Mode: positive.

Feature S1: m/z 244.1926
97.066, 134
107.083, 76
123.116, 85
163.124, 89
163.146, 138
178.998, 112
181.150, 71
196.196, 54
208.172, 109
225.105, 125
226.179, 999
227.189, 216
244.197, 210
Ion C13H26NO3+, likely [M+H]+ of C13H25NO3; structure open. Retention time: 4.1 min.
Fragment ions: 97.066 = C6H9O+ | 123.116 = C9H15+ | 163.146 = C12H19+ (loss of CH7NO3) | 226.179 = C13H24NO2+ (loss of H2O)

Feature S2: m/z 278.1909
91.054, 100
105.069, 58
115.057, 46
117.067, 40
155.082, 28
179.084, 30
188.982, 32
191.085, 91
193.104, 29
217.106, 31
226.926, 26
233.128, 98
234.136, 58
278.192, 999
The ion is C20H24N+. A better scan would help confirm this. Retention time: 4.3 min.

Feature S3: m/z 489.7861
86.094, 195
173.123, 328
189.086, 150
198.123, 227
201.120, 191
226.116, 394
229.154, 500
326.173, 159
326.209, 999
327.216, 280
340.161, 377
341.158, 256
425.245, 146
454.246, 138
No annotation. Retention time: 3.3 min.

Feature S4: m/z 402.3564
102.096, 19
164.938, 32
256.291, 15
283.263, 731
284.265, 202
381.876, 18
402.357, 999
Best ion formula, uncertain: C23H48NO4+. A better scan would help confirm this. Retention time: 6.2 min.
Fragment ions: 283.263 = C18H35O2+ | 402.357 = C23H48NO4+ (precursor)

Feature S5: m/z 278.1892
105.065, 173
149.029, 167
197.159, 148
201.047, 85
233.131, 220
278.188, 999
Best ion formula, uncertain: C20H24N+. Retention time: 4.5 min.

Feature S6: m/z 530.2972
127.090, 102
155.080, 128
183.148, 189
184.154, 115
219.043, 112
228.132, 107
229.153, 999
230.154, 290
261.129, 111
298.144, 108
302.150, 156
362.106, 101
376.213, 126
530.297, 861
Tentatively CCC(C)C(NC(=O)C1CCCN1C(=O)CNC(=O)C1CCCN1C(=O)C(N)Cc1ccccc1)C(=O)O or a related isomer (C27H39N5O6, [M+H]+). A better scan would help confirm this. Retention time: 3.3 min.
Possible structures for C27H39N5O6 [M+H]+ (probability): CCC(C)C(NC(=O)C1CCCN1C(=O)CNC(=O)C1CCCN1C(=O)C(N)Cc1ccccc1)C(=O)O, p=0.29 | CC(C)CC(NC(=O)C1CCCN1C(=O)CNC(=O)C1CCCN1C(=O)C(N)Cc1ccccc1)C(=O)O (in silico), p=0.07 | CCC(C)C(NC(=O)C1CCCN1C(=O)C(Cc1ccccc1)NC(=O)C1CCCN1C(=O)CN)C(=O)O, p=0.03 | other, p=0.61
Fragment ions: 155.080 = C7H11N2O2+ | 183.148 = C10H19N2O+ | 184.154 = C8H18N5+ | 228.132 = C10H18N3O3+ | 229.153 = C11H21N2O3+ | 261.129 = C19H17O+ | 298.144 = C18H20NO3+ | 302.150 = C16H20N3O3+ | 362.106 = C15H16N5O6+ | 530.297 = C27H40N5O6+ (precursor)

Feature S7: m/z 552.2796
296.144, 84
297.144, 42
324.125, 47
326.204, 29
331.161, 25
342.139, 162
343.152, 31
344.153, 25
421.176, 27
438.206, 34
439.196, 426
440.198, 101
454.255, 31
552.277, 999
Tentatively CCC(C)C(NC(=O)C1CCCN1C(=O)C(Cc1ccccc1)NC(=O)C1CCCN1C(=O)CN)C(=O)O or a related isomer (C27H39N5O6, [M+Na]+). A better scan would help confirm this. Retention time: 3.2 min.
Possible structures for C27H39N5O6 [M+Na]+ (probability): CCC(C)C(NC(=O)C1CCCN1C(=O)C(Cc1ccccc1)NC(=O)C1CCCN1C(=O)CN)C(=O)O, p=0.39 | CC(C)CC(NC(=O)C1CCCN1C(=O)C(Cc1ccccc1)NC(=O)C1CCCN1C(=O)CN)C(=O)O, p=0.09 | other, p=0.52
Fragment ions: 438.206 = C21H29N5NaO4+ | 552.277 = C27H39N5NaO6+ (precursor)

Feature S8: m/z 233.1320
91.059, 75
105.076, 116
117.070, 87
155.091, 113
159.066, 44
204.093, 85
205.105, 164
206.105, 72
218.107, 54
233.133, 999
The ion is C18H17+. A better scan would help confirm this. Retention time: 4.1 min.

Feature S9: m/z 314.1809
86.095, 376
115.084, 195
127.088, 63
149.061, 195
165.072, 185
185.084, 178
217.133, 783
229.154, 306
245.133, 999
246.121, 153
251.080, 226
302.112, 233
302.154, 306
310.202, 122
Losses from the precursor: C5H8 to 246.121. Low-mass fragments fit 127.088 C6H11N2O+, 86.095 C5H12N+. Retention time: 3.1 min.

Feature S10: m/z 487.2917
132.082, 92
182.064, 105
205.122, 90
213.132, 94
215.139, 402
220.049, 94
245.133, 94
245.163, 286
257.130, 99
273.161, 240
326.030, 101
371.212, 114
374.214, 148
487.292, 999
Ion C26H39N4O5+, likely [M+H]+ of C26H38N4O5; structure open. A better scan would help confirm this. Retention time: 3.8 min.
Fragment ions: 205.122 = C13H17O2+ | 213.132 = C9H17N4O2+ | 215.139 = C10H19N2O3+ | 245.133 = C19H17+ | 245.163 = C15H21N2O+ | 257.130 = C20H17+ | 273.161 = C16H21N2O2+ | 371.212 = C25H27N2O+ | 374.214 = C25H28NO2+ | 487.292 = C26H39N4O5+ (precursor)

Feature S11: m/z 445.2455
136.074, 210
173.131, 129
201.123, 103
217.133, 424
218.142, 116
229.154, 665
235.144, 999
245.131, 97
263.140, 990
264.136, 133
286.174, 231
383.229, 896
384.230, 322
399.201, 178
Losses from the precursor: C2H6O to 399.201. Retention time: 3.6 min.

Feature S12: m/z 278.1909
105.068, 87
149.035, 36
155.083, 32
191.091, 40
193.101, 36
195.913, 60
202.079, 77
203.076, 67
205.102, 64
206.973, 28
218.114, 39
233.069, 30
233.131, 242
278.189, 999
The ion is C20H24N+. Retention time: 4.2 min.

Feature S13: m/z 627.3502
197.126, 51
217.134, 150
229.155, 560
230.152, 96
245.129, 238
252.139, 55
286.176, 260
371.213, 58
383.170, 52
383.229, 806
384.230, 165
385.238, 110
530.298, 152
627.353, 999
Tentatively Isoleucine, L-prolyl-phenylalanyl-prolylglycyl-prolyl-, CCC(C)C(NC(=O)C1CCCN1C(=O)CNC(=O)C1CCCN1C(=O)C(Cc1ccccc1)NC(=O)C1CCCN1)C(=O)O or a related isomer (C32H46N6O7, [M+H]+). Likely class: Polypeptides. Retention time: 3.1 min.
Possible structures for C32H46N6O7 [M+H]+ (probability): Isoleucine, L-prolyl-phenylalanyl-prolylglycyl-prolyl-, CCC(C)C(NC(=O)C1CCCN1C(=O)CNC(=O)C1CCCN1C(=O)C(Cc1ccccc1)NC(=O)C1CCCN1)C(=O)O, p=0.43 | CC(C)CC(NC(=O)C1CCCN1C(=O)CNC(=O)C1CCCN1C(=O)C(Cc1ccccc1)NC(=O)C1CCCN1)C(=O)O (in silico), p=0.03 | other, p=0.54
Fragment ions: 197.126 = C10H17N2O2+ | 217.134 = C13H17N2O+ | 229.155 = C11H21N2O3+ | 230.152 = C15H20NO+ | 252.139 = C17H18NO+ | 530.298 = C27H40N5O6+ (loss of C5H7NO) | 627.353 = C32H47N6O7+ (precursor)

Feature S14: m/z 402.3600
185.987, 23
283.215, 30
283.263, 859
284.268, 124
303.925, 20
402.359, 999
Tentatively 2-hexadecanoyloxyethyl-bis(2-hydroxyethyl)-methylazanium, CCCCCCCCCCCCCCCC(=O)OCC[N+](C)(CCO)CCO or a related isomer (C23H48NO4, [M]+). A better scan would help confirm this. Retention time: 6.2 min.
Possible structures (probability): 2-hexadecanoyloxyethyl-bis(2-hydroxyethyl)-methylazanium, CCCCCCCCCCCCCCCC(=O)OCC[N+](C)(CCO)CCO as [M]+, p=0.61 | 2-[2-[2-(methylamino)ethoxy]ethoxy]ethyl hexadecanoate, CCCCCCCCCCCCCCCC(=O)OCCOCCOCCNC as [M+H]+, p=0.03 | other, p=0.36
Fragment ions: 283.263 = C18H35O2+ | 402.359 = C23H48NO4+ (precursor)

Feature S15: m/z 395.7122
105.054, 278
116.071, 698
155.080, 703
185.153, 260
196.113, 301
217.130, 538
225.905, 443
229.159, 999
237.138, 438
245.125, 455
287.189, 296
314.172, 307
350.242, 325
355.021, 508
Low-mass fragments fit 116.071 C5H10NO2+, 105.054 C4H9O3+. Retention time: 3.5 min.

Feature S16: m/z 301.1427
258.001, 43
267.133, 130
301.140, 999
Best ion formula, uncertain: C16H22NaO4+. A better scan would help confirm this. Retention time: 6.3 min.

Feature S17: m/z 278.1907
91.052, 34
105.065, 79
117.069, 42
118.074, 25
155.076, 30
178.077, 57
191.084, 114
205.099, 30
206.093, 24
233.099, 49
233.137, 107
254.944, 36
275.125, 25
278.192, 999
The ion is C20H24N+. Retention time: 4.3 min.

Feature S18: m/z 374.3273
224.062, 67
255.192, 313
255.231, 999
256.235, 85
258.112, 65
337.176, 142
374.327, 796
Tentatively bis(2-hydroxyethyl)-methyl-(2-tetradecanoyloxyethyl)azanium, CCCCCCCCCCCCCC(=O)OCC[N+](C)(CCO)CCO or a related isomer (C21H44NO4, [M]+). A better scan would help confirm this. Retention time: 5.6 min.
Possible structures for C21H44NO4 [M]+ (probability): bis(2-hydroxyethyl)-methyl-(2-tetradecanoyloxyethyl)azanium, CCCCCCCCCCCCCC(=O)OCC[N+](C)(CCO)CCO, p=0.53 | other, p=0.47
Fragment ions: 255.231 = C16H31O2+ | 374.327 = C21H44NO4+ (precursor)

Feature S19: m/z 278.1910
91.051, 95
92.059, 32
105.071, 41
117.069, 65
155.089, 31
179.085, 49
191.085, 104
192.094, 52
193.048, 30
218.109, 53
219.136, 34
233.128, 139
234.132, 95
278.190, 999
Best ion formula, uncertain: C20H24N+. A better scan would help confirm this. Retention time: 4.2 min.

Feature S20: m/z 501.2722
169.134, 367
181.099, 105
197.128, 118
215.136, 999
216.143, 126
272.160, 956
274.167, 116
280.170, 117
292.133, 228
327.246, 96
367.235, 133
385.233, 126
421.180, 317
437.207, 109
Best ion formula, uncertain: C27H33N8O2+. A better scan would help confirm this. Retention time: 3.1 min.
Possible structures for C27H32N8O2 [M+H]+ (probability): CCc1nc(N)nc(N)c1-c1ccc(OCCCOc2ccc(-c3c(N)nc(N)nc3CC)cc2)cc1, p=0.24 | other, p=0.76
Fragment ions: 169.134 = C9H17N2O+ | 181.099 = C14H13+ | 197.128 = C10H17N2O2+ | 216.143 = C8H18N5O2+ | 272.160 = C13H18N7+ | 280.170 = C19H22NO+ | 437.207 = C26H25N6O+ (loss of CH8N2O)

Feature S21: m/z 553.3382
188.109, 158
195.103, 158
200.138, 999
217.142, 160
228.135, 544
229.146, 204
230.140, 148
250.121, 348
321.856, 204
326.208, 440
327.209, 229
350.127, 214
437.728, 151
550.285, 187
Best ion formula, uncertain: C26H45N6O7+. A better scan would help confirm this. Retention time: 3.1 min.
Possible structures for C26H44N6O7 [M+H]+ (probability): CCC(C)C(NC(=O)C(N)CC(N)=O)C(=O)N1CCCC1C(=O)N1CCCC1C(=O)NC(CC(C)C)C(=O)O, p=0.23 | CCC(C)C(NC(=O)C1CCCN1C(=O)C1CCCN1C(=O)C(NC(=O)C(N)CC(N)=O)C(C)CC)C(=O)O (in silico), p=0.03 | other, p=0.74
Fragment ions: 200.138 = C9H18N3O2+ | 250.121 = C17H16NO+

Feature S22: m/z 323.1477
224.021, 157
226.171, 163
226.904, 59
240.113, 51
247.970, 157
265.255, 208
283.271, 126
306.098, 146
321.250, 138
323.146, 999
Best ion formula, uncertain: C15H24NaO6+. A better scan would help confirm this. Much of the strong signal is not assigned to this ion. Retention time: 4.9 min.

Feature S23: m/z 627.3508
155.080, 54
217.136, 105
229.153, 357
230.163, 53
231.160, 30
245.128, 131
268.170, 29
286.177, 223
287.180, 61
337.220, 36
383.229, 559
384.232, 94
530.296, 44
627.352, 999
Tentatively Isoleucine, L-prolyl-phenylalanyl-prolylglycyl-prolyl-, CCC(C)C(NC(=O)C1CCCN1C(=O)CNC(=O)C1CCCN1C(=O)C(Cc1ccccc1)NC(=O)C1CCCN1)C(=O)O or a related isomer (C32H46N6O7, [M+H]+). Retention time: 3.1 min.
Possible structures for C32H46N6O7 [M+H]+ (probability): Isoleucine, L-prolyl-phenylalanyl-prolylglycyl-prolyl-, CCC(C)C(NC(=O)C1CCCN1C(=O)CNC(=O)C1CCCN1C(=O)C(Cc1ccccc1)NC(=O)C1CCCN1)C(=O)O, p=0.69 | CC(C)CC(NC(=O)C1CCCN1C(=O)CNC(=O)C1CCCN1C(=O)C(Cc1ccccc1)NC(=O)C1CCCN1)C(=O)O (in silico), p=0.03 | other, p=0.28
Fragment ions: 155.080 = C7H11N2O2+ | 229.153 = C11H21N2O3+ | 245.128 = C14H17N2O2+ | 268.170 = C18H22NO+ | 530.296 = C27H40N5O6+ (loss of C5H7NO) | 627.352 = C32H47N6O7+ (precursor)

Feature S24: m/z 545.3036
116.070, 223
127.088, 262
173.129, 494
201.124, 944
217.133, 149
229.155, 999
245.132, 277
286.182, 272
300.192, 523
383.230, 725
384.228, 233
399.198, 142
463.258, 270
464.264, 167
Formula candidates: C24H46N2NaO10+ (score 0.12, explains 92%). Low-mass fragments fit 116.070 C5H10NO2+. Retention time: 3.8 min.

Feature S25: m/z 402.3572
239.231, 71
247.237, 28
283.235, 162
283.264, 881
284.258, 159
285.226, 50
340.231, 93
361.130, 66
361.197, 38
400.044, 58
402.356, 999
Tentatively 2-hexadecanoyloxyethyl-bis(2-hydroxyethyl)-methylazanium, CCCCCCCCCCCCCCCC(=O)OCC[N+](C)(CCO)CCO or a related isomer (C23H48NO4, [M]+). A better scan would help confirm this. Retention time: 6.3 min.
Possible structures (probability): 2-hexadecanoyloxyethyl-bis(2-hydroxyethyl)-methylazanium, CCCCCCCCCCCCCCCC(=O)OCC[N+](C)(CCO)CCO as [M]+, p=0.64 | 2-[2-[2-(methylamino)ethoxy]ethoxy]ethyl hexadecanoate, CCCCCCCCCCCCCCCC(=O)OCCOCCOCCNC as [M+H]+, p=0.03 | other, p=0.33
Fragment ions: 283.264 = C18H35O2+ | 284.258 = C17H34NO2+ | 402.356 = C23H48NO4+ (precursor)

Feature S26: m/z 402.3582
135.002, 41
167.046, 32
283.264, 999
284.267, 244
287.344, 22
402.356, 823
Tentatively 2-hexadecanoyloxyethyl-bis(2-hydroxyethyl)-methylazanium, CCCCCCCCCCCCCCCC(=O)OCC[N+](C)(CCO)CCO or a related isomer (C23H48NO4, [M]+). A better scan would help confirm this. Retention time: 6.3 min.
Possible structures (probability): 2-hexadecanoyloxyethyl-bis(2-hydroxyethyl)-methylazanium, CCCCCCCCCCCCCCCC(=O)OCC[N+](C)(CCO)CCO as [M]+, p=0.64 | 2-[2-[2-(methylamino)ethoxy]ethoxy]ethyl hexadecanoate, CCCCCCCCCCCCCCCC(=O)OCCOCCOCCNC as [M+H]+, p=0.03 | other, p=0.33
Fragment ions: 283.264 = C18H35O2+ | 402.356 = C23H48NO4+ (precursor)

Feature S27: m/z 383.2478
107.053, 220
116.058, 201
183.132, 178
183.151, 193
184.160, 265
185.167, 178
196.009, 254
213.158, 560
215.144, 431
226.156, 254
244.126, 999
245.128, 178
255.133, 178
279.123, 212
No confident match or formula. Retention time: 3.2 min.

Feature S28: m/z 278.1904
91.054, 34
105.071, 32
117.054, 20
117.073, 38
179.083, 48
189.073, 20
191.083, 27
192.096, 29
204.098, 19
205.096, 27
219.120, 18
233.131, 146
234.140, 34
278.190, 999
The ion is C20H24N+. A better scan would help confirm this. Retention time: 4.2 min.
Fragment ions: 91.054 = C7H7+ | 105.071 = C8H9+ | 179.083 = C14H11+ (loss of C6H13N) | 191.083 = C15H11+ (loss of C5H13N) | 233.131 = C18H17+ (loss of C2H7N) | 278.190 = C20H24N+ (precursor)

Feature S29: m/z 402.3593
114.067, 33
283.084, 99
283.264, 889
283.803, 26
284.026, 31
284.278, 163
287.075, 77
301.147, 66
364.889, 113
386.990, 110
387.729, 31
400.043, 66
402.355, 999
Tentatively 2-hexadecanoyloxyethyl-bis(2-hydroxyethyl)-methylazanium, CCCCCCCCCCCCCCCC(=O)OCC[N+](C)(CCO)CCO or a related isomer (C23H48NO4, [M]+). A better scan would help confirm this. Retention time: 6.3 min.
Possible structures (probability): 2-hexadecanoyloxyethyl-bis(2-hydroxyethyl)-methylazanium, CCCCCCCCCCCCCCCC(=O)OCC[N+](C)(CCO)CCO as [M]+, p=0.64 | 2-[2-[2-(methylamino)ethoxy]ethoxy]ethyl hexadecanoate, CCCCCCCCCCCCCCCC(=O)OCCOCCOCCNC as [M+H]+, p=0.03 | other, p=0.33
Fragment ions: 283.264 = C18H35O2+ | 402.355 = C23H48NO4+ (precursor)

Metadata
Sample origin: Staphylococcus aureus
Mass spectrometer: maXis
Clinical group: atopic dermatitis
Extract: ethyl acetate/methanol 50/50, SPE Oasis HLB
Material: bacterial isolate extract
Project: Staphylococcus aureus with Solid Phase Extraction
